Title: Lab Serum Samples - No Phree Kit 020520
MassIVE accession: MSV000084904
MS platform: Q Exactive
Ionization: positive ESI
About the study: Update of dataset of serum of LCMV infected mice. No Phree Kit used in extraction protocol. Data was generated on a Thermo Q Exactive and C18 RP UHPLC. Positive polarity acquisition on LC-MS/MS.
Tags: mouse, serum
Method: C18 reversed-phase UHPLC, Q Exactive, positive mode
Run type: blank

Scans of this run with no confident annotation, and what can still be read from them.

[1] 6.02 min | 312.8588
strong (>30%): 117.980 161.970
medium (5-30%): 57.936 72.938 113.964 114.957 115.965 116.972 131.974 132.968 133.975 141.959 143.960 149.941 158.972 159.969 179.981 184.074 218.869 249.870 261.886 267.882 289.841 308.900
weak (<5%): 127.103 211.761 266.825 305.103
Reads as inorganic or metal-containing ion. (p = 0.80)

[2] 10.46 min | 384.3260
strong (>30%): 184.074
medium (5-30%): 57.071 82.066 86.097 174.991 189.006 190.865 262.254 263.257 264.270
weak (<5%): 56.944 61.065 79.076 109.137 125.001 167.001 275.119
Fragments with one fitting formula: 86.097 C5H12N+, 82.066 C5H8N+.

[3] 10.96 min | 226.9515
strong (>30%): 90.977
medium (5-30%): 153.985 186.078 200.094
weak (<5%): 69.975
Reads as inorganic or metal-containing ion. (p = 0.65)

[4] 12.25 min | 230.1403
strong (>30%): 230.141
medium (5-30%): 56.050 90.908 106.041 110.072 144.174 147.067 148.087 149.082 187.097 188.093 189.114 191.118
Tentative composition C12H16N5+. This ion alone may not settle the call. (p = 0.86).
Fragment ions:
m/z 56.050 C3H6N+ (C9H10N4 lost)
m/z 106.041 C5H4N3+ (C7H12N2 lost)
m/z 110.072 C5H8N3+ (C7H8N2 lost)
m/z 147.067 C7H7N4+ (C5H9N lost)
m/z 149.082 C7H9N4+ (C5H7N lost)
m/z 189.114 C10H13N4+ (C2H3N lost)
m/z 191.118 C9H13N5+•
m/z 230.141 C12H16N5+ (precursor)

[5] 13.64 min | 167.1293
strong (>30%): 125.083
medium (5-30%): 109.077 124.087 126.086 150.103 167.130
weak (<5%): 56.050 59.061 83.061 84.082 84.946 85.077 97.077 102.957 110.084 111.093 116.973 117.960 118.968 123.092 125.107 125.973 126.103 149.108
C8H15N4+; most likely C8H14N4 as [M+H]+. No structure assigned. (p = 0.86).
Fragment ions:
m/z 59.061 C2H7N2+ (C6H8N2 lost)
m/z 109.077 C6H9N2+ (C2H6N2 lost)
m/z 124.087 C6H10N3+ (C2H5N lost)
m/z 125.083 C5H9N4+ (C3H6 lost)
m/z 150.103 C8H12N3+ (NH3 lost)
m/z 167.130 C8H15N4+ (precursor)

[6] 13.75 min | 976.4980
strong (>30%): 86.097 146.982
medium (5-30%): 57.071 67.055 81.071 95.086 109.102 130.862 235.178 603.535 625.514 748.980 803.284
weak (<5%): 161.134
Fragments with one fitting formula: 109.102 C8H13+, 95.086 C7H11+, 86.097 C5H12N+, 81.071 C6H9+, 67.055 C5H7+. Possible markers: 86.097 (leucine or isoleucine immonium).

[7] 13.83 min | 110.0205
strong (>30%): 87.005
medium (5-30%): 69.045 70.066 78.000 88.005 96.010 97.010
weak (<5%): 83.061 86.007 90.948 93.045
No annotation.

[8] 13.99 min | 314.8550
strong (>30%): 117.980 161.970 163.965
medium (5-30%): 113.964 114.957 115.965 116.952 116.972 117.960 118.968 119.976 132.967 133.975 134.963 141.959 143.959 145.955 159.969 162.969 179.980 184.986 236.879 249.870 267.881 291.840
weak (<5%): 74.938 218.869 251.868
Reads as inorganic or metal-containing ion. (p = 0.80)

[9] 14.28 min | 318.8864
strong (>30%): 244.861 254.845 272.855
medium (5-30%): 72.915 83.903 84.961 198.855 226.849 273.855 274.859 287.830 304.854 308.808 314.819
Reads as inorganic or metal-containing ion. (p = 0.80)
